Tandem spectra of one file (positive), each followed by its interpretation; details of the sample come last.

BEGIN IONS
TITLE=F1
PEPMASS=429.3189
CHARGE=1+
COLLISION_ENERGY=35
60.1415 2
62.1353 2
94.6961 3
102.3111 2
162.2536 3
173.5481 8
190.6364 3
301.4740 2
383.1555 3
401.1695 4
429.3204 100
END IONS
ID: The ion is C22H46NaO6+. Another ion of the same compound would help confirm this. Retention 11.2 min.

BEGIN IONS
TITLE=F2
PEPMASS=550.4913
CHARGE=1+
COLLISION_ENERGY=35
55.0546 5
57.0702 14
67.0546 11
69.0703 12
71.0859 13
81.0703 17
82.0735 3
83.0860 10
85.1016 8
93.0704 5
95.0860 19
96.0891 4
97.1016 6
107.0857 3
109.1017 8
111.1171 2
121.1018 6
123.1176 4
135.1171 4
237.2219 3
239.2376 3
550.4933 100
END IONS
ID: Best ion formula, uncertain: C35H65O4+. Retention 11.5 min.

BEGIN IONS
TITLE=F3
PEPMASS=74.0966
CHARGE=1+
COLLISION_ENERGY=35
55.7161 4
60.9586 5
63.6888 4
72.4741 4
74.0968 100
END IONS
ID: Best ion formula, uncertain: C4H12N+. This scan alone may not settle the call. Retention 11.3 min.

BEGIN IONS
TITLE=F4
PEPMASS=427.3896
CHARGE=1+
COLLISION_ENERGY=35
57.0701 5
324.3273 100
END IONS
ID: Tentatively carboxymethyl-dimethyl-[3-(octadecanoylamino)propyl]azanium, CCCCCCCCCCCCCCCCCC(=O)NCCC[N+](C)(C)CC(=O)[O-] or a related isomer (C25H50N2O3, [M+H]+). Retention 11.4 min.
Structure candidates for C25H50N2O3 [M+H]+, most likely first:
  carboxymethyl-dimethyl-[3-(octadecanoylamino)propyl]azanium, CCCCCCCCCCCCCCCCCC(=O)NCCC[N+](C)(C)CC(=O)[O-] 53%
  CC(C)CCCCCCCCCCCCCCC(=O)NCCC[N+](C)(C)CC(=O)[O-] 3%
  none of these 44%
Peak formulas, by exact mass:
  57.0701 = C4H9+
  324.3273 = C21H42NO+

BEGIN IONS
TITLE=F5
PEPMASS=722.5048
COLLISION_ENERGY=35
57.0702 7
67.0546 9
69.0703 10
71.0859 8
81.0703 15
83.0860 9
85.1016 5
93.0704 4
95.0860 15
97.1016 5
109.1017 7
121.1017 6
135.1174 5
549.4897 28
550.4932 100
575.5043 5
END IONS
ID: The ion is C38H74O10P+. The selected precursor is its M+1 isotope peak. The spectrum may be mixed. Retention 11.5 min.

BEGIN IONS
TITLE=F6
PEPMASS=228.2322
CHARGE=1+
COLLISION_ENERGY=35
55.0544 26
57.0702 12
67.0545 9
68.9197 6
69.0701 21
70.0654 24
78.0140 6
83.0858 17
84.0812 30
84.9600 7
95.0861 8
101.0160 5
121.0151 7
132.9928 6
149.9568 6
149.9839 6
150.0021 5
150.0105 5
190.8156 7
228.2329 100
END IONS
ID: Likely formula C14H29NO ([M+H]+, ion C14H30NO+). Retention 11.7 min.
Peak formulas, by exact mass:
  55.0544 = C4H7+
  57.0702 = C4H9+
  67.0545 = C5H7+
  69.0701 = C5H9+
  70.0654 = C4H8N+
  83.0858 = C6H11+
  84.0812 = C5H10N+
  95.0861 = C7H11+
  228.2329 = precursor

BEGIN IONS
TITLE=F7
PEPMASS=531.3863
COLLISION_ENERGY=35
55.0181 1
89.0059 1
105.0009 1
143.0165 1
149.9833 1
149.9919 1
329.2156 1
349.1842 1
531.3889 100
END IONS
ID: The ion is C27H56NaO8+. Another ion of the same compound would help confirm this. Retention 11.4 min.

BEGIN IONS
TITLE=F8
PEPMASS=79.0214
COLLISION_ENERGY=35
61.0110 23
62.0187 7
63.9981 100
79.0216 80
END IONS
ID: Dimethyl sulfoxide, C[S+](C)[O-]; C2H6OS, [M+H]+. No standard was run. Retention 11.5 min.
Structure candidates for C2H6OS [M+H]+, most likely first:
  Dimethyl sulfoxide, C[S+](C)[O-] 90%
  none of these 10%
Peak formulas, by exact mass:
  61.0110 = C2H5S+ (H2O lost)
  79.0216 = precursor

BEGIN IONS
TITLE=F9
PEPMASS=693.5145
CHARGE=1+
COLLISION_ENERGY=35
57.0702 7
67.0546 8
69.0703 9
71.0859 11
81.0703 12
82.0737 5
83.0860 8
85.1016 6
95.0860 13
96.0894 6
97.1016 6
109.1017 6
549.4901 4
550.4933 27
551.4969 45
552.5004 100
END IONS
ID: Low-mass fragments fit 109.1017 C8H13+, 97.1016 C7H13+, 95.0860 C7H11+, 85.1016 C6H13+, 83.0860 C6H11+, 81.0703 C6H9+, 71.0859 C5H11+, 69.0703 C5H9+, 67.0546 C5H7+, 57.0702 C4H9+. Retention 11.3 min.

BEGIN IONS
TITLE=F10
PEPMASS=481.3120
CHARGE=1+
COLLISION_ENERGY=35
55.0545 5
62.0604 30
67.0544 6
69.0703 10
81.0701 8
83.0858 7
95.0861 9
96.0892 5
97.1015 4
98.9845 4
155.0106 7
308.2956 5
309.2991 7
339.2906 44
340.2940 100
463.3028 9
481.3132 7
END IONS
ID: The ion is C23H47NO7P+. The selected precursor is its M+1 isotope peak. Retention 11.2 min.

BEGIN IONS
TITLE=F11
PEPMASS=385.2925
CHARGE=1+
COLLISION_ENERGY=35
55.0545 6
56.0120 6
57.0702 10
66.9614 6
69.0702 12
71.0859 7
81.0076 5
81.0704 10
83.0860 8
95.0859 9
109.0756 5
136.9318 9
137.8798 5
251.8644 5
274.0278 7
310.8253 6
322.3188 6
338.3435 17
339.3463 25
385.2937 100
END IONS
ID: The ion is C20H42NaO5+. Another ion of the same compound would help confirm this. Retention 11.2 min.

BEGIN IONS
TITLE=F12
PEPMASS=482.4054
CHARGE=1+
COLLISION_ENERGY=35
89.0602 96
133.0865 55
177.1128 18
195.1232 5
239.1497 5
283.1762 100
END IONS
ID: Likely formula C25H52O7 ([M+NH4]+, ion C25H56NO7+). Retention 11.4 min.
Structure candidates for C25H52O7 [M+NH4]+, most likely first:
  CCCCCCCCCCCCCOCCOCCOCCOCCOCCOCCO 27%
  CCCCCCCCCCCC(C)OCCOCCOCCOCCOCCOCCO (in silico) 8%
  none of these 65%
Peak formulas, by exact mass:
  195.1232 = C8H19O5+
  239.1497 = C10H23O6+
  283.1762 = C12H27O7+

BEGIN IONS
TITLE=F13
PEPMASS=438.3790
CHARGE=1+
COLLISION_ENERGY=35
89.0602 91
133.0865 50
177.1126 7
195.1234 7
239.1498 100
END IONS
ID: Likely formula C23H48O6 ([M+NH4]+, ion C23H52NO6+). Retention 11.4 min.
Structure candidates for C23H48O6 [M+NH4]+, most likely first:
  2-[2-[2-[2-(2-tridecoxyethoxy)ethoxy]ethoxy]ethoxy]ethanol, CCCCCCCCCCCCCOCCOCCOCCOCCOCCO 20%
  CCCCCCCCCCCC(C)OCCOCCOCCOCCOCCO (in silico) 11%
  none of these 69%
Peak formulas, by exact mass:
  195.1234 = C8H19O5+
  239.1498 = C10H23O6+

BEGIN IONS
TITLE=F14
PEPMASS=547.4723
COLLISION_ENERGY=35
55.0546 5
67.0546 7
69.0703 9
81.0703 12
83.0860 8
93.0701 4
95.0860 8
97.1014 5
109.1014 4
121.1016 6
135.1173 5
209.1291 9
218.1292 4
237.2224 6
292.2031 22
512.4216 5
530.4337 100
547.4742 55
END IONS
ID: Best ion formula, uncertain: C35H63O4+. Retention 11.6 min.

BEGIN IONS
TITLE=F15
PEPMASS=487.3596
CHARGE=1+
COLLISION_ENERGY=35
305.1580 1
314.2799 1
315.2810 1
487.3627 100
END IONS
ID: The ion is C25H52NaO7+. Another ion of the same compound would help confirm this. Retention 11.4 min.

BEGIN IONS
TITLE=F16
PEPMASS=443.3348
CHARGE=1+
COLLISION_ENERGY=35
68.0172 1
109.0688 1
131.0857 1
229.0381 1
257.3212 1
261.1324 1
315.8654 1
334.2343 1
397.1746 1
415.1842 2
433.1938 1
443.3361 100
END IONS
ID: The ion is C23H48NaO6+. Another ion of the same compound would help confirm this. Retention 11.4 min.

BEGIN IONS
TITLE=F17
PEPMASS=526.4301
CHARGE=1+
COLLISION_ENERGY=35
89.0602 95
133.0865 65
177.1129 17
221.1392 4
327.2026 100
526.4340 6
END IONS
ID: Likely formula C27H56O8 ([M+NH4]+, ion C27H60NO8+). Retention 11.4 min.
Peak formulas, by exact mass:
  327.2026 = C14H31O8+
  526.4340 = precursor

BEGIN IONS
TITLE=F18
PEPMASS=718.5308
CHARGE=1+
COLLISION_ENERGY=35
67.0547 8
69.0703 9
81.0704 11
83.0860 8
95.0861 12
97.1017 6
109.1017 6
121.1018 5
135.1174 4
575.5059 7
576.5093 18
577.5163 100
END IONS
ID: Low-mass fragments fit 121.1018 C9H13+, 109.1017 C8H13+, 97.1017 C7H13+, 95.0861 C7H11+, 83.0860 C6H11+, 81.0704 C6H9+, 69.0703 C5H9+, 67.0547 C5H7+. Retention 11.6 min.

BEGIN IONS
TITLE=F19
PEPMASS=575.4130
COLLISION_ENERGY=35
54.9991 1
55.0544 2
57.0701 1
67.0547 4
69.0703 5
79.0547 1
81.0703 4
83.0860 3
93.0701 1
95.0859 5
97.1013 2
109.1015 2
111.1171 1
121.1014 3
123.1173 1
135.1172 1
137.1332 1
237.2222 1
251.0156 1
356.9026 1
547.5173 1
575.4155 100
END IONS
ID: Likely formula C29H60O9 ([M+Na]+, ion C29H60NaO9+). Another ion of the same compound would help confirm this. Retention 11.4 min.
Peak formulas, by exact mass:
  55.0544 = C4H7+
  57.0701 = C4H9+
  67.0547 = C5H7+
  69.0703 = C5H9+
  79.0547 = C6H7+
  81.0703 = C6H9+
  83.0860 = C6H11+
  93.0701 = C7H9+
  95.0859 = C7H11+
  97.1013 = C7H13+
  109.1015 = C8H13+
  111.1171 = C8H15+
  121.1014 = C9H13+
  123.1173 = C9H15+
  135.1172 = C10H15+
  137.1332 = C10H17+
  237.2222 = C16H29O+
  575.4155 = precursor

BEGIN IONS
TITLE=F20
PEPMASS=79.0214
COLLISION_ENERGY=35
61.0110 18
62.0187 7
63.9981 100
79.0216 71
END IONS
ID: Dimethyl sulfoxide, C[S+](C)[O-]; C2H6OS, [M+H]+. No standard was run. Retention 11.3 min.
Structure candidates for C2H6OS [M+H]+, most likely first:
  Dimethyl sulfoxide, C[S+](C)[O-] 90%
  none of these 10%
Peak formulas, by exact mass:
  61.0110 = C2H5S+ (H2O lost)
  79.0216 = precursor

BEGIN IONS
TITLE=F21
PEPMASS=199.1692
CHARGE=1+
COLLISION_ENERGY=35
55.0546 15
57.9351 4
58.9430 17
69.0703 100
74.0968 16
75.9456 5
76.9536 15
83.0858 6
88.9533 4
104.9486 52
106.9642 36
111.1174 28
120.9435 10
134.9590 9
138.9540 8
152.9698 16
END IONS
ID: The ion is C12H23O2+. Much of the strong signal is not assigned to this ion. The spectrum may be mixed. Retention 11.3 min.

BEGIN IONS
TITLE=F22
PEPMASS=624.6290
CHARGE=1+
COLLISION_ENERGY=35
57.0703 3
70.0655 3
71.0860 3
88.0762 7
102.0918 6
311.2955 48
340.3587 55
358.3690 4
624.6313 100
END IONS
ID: Tentatively 2-[2-hydroxyethyl(octadecyl)amino]ethyl octadecanoate, CCCCCCCCCCCCCCCCCCN(CCO)CCOC(=O)CCCCCCCCCCCCCCCCC or a related isomer (C40H81NO3, [M+H]+). Retention 11.3 min.
Structure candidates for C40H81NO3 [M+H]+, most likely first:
  2-[2-hydroxyethyl(octadecyl)amino]ethyl octadecanoate, CCCCCCCCCCCCCCCCCCN(CCO)CCOC(=O)CCCCCCCCCCCCCCCCC 69%
  none of these 31%
Peak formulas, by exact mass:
  57.0703 = C4H9+
  70.0655 = C4H8N+
  71.0860 = C5H11+
  88.0762 = C4H10NO+
  102.0918 = C5H12NO+
  311.2955 = C20H39O2+
  340.3587 = C22H46NO+
  358.3690 = C22H48NO2+
  624.6313 = precursor

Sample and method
Organism or sample type: Vibrio cholerae
MS platform: Thermo Fusion Orbitrap
Run details: method: rp pos; material: bacterial cells; strain: N16961 background; factor: mutanat; sample source: Bacterial origin
Title: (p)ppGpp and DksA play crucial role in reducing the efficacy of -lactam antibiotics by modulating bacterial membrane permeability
